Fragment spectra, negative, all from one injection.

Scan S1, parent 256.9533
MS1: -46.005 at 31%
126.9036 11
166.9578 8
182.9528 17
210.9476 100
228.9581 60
Reads as inorganic or metal-containing ion. Estimated probability 0.80. Retention time: 638 s. Collision energy 25.

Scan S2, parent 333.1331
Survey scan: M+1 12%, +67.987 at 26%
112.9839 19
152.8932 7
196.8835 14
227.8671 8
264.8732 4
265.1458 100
Tentatively Dodecyl sulfate, CCCCCCCCCCCCOS(=O)(=O)O or a related isomer (C12H26O4S, [M-H+HCOONa]-). Another ion of the same compound would help confirm this. Estimated probability 0.54. Retention time: 759 s. Collision energy 25.
Annotated peaks: 265.1458: C12H25O4S-; 112.9839: C2H2NaO4-

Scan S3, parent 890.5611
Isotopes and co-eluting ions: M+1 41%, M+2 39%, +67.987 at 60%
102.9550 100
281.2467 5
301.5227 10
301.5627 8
Ion formula probably C47H86ClNO10P-. Another ion of the same compound would help confirm this. Much of the strong signal is not assigned to this ion. Retention time: 678 s. Collision energy 25.

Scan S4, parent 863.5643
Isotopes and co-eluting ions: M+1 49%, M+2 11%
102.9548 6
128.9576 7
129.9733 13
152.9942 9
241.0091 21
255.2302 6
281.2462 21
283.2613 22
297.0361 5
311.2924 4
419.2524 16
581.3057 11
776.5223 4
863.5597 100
C45H84O13P-; most likely C45H85O13P as [M-H]-. No structure assigned. Class: Glycerophospholipids. Estimated probability 0.80. Retention time: 603 s. Collision energy 25.
Annotated peaks: 863.5597: C45H84O13P- precursor; 581.3057: C27H50O11P-; 419.2524: C21H40O6P-; 311.2924: C20H39O2-; 297.0361: C9H14O9P-; 283.2613: C18H35O2-; 281.2462: C18H33O2-; 255.2302: C16H31O2-; 241.0091: C6H10O8P-; 152.9942: C3H6O5P-

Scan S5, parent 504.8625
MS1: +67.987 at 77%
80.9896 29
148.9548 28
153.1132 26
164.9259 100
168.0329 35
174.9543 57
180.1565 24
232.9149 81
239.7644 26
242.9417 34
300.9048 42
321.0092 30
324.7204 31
Reads as inorganic or metal-containing ion. Estimated probability 0.80. Retention time: 722 s. Collision energy 25.

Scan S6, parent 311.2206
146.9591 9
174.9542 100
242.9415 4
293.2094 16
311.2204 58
Ion formula probably C18H31O4-. Much of the strong signal is not assigned to this ion. The spectrum may be mixed. Retention time: 601 s. Collision energy 25.

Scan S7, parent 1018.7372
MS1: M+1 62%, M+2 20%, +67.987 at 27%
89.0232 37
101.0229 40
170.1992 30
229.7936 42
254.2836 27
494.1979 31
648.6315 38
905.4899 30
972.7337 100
Composition C55H104NO15-; not identified further. A better scan would help confirm this. Retention time: 810 s. Collision energy 25.

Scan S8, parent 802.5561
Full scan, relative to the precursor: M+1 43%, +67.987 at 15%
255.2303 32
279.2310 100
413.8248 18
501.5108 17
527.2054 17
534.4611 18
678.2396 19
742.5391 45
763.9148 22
Probably PC 34:2, C42H80NO8P, as [M+HCOO]-. Estimated probability 0.79. Retention time: 710 s. Collision energy 25.
Annotated peaks: 534.4611: C30H65NO4P-; 279.2310: C18H31O2-; 255.2303: C16H31O2-

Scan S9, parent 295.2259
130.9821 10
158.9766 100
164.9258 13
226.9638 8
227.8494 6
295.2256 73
Reads as inorganic or metal-containing ion. Estimated probability 0.80. The spectrum may be mixed. Retention time: 721 s. Collision energy 25.

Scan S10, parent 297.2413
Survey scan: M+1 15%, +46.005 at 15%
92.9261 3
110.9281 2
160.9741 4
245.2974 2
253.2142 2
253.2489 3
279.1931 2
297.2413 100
Composition C18H33O3-; not identified further. A better scan would help confirm this. Retention time: 600 s. Collision energy 25.

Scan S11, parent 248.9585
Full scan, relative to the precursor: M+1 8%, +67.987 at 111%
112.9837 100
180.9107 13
Ion formula probably C10H2O6P-. Possibly formed in the source. Retention time: 669 s. Collision energy 25.

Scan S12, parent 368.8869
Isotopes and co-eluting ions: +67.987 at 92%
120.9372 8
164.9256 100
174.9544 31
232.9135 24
Reads as inorganic or metal-containing ion. Estimated probability 0.80. Retention time: 732 s. Collision energy 25.

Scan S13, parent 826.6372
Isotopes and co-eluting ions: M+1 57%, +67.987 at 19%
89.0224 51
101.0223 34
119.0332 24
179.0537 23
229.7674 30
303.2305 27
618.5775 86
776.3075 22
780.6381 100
Composition C47H88NO10-; not identified further. Retention time: 704 s. Collision energy 25.

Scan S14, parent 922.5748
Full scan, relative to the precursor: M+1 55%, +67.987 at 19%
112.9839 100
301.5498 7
Composition C48H86NNaO12P-; not identified further. Another ion of the same compound would help confirm this. Estimated probability 0.97. Retention time: 610 s. Collision energy 25.
Annotated peaks: 112.9839: C2H2NaO4-

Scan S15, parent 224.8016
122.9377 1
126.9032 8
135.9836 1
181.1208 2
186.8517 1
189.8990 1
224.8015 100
Reads as inorganic or metal-containing ion. Estimated probability 0.65. Retention time: 592 s. Collision energy 25.

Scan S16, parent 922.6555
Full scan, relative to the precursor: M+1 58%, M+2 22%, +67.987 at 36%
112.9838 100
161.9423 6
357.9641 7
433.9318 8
Ion formula probably C50H93NNaO12-. Another ion of the same compound would help confirm this. Much of the strong signal is not assigned to this ion. Retention time: 769 s. Collision energy 25.

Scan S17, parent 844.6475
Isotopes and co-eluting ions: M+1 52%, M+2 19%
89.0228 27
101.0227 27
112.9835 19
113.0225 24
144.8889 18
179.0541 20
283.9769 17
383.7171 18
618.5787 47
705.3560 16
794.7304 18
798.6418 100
Ion formula probably C47H90NO11-. A better scan would help confirm this. Estimated probability 0.79. Retention time: 755 s. Collision energy 25.
Annotated peaks: 798.6418: C46H88NO9-; 618.5787: C40H76NO3-; 179.0541: C6H11O6-; 101.0227: C4H5O3-; 89.0228: C3H5O3-

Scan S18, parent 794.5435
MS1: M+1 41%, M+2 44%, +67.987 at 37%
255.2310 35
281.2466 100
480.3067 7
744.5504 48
Ion formula probably C42H82ClNO8P-. Estimated probability 0.63. Retention time: 608 s. Collision energy 25.
Annotated peaks: 281.2466: C18H33O2-; 255.2310: C16H31O2-

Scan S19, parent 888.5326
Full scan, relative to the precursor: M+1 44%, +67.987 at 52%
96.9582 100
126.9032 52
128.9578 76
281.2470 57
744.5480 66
Ion formula probably C47H78F3NO9P-. Another ion of the same compound would help confirm this. Much of the strong signal is not assigned to this ion. Retention time: 613 s. Collision energy 25.

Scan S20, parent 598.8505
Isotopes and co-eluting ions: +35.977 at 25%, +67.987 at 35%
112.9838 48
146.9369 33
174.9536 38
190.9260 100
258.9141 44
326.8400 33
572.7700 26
Reads as inorganic or metal-containing ion. Estimated probability 0.80. Retention time: 693 s. Collision energy 25.

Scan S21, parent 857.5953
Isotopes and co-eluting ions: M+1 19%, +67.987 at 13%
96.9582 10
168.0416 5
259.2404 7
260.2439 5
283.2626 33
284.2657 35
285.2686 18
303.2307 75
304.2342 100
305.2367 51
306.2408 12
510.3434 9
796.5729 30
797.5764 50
Ion formula probably C44H87N2NaO10P-. Another ion of the same compound would help confirm this. Estimated probability 0.71. Retention time: 616 s. Collision energy 25.
Annotated peaks: 797.5764: C44H82N2O8P-; 303.2307: C20H31O2-; 283.2626: C18H35O2-; 259.2404: C19H31-

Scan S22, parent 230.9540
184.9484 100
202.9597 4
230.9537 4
Reads as inorganic or metal-containing ion. Estimated probability 0.80. Retention time: 629 s. Collision energy 25.

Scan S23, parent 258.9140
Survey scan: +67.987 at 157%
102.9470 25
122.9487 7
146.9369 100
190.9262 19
Reads as inorganic or metal-containing ion. Estimated probability 0.80. Retention time: 822 s. Collision energy 25.

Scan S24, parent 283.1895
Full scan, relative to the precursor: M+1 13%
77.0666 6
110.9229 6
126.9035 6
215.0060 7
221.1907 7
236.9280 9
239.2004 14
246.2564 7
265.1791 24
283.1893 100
Ion formula probably C16H27O4-. A better scan would help confirm this. Retention time: 737 s. Collision energy 25.

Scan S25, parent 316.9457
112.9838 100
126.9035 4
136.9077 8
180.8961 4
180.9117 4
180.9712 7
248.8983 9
Reads as inorganic or metal-containing ion. Estimated probability 0.80. The spectrum may be mixed. Retention time: 597 s. Collision energy 25.

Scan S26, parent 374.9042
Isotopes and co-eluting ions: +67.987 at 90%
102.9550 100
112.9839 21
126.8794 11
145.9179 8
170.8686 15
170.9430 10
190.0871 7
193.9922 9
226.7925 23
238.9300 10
Probably not a sample metabolite as such: salt cluster ion, C5H5O10ClNa5-. A better scan would help confirm this. Estimated probability 0.95. Retention time: 718 s. Collision energy 25.

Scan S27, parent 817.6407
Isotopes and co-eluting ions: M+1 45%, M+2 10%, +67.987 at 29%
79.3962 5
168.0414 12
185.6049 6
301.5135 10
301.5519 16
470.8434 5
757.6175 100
Probably PE-Cer 41:1;O2, C43H87N2O6P, as [M+CH3COO]-. Estimated probability 0.80. Retention time: 720 s. Collision energy 25.
Annotated peaks: 757.6175: C43H86N2O6P-; 168.0414: C4H11NO4P-

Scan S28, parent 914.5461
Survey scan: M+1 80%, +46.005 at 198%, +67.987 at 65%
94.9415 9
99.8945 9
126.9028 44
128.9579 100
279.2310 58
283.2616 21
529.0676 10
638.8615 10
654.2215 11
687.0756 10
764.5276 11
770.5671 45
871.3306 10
Ion formula probably C49H80F3NO9P-. Another ion of the same compound would help confirm this. Much of the strong signal is not assigned to this ion. Retention time: 625 s. Collision energy 25.

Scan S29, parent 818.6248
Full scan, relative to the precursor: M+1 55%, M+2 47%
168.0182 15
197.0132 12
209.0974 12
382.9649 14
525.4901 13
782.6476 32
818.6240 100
Ion formula probably C46H89ClNO8-. Another ion of the same compound would help confirm this. Retention time: 773 s. Collision energy 25.

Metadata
Organism: Mus musculus
Mass spectrometer: Thermo Q Exactive Plus Orbitrap
Preparation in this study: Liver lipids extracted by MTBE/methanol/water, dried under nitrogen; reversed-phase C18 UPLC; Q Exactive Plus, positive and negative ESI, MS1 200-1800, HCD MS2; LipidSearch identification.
Sample metadata: method: negative mode, reversed phase C18; material: liver; time: 16 weeks; treatment: normal diet; genotype: wild type
Project: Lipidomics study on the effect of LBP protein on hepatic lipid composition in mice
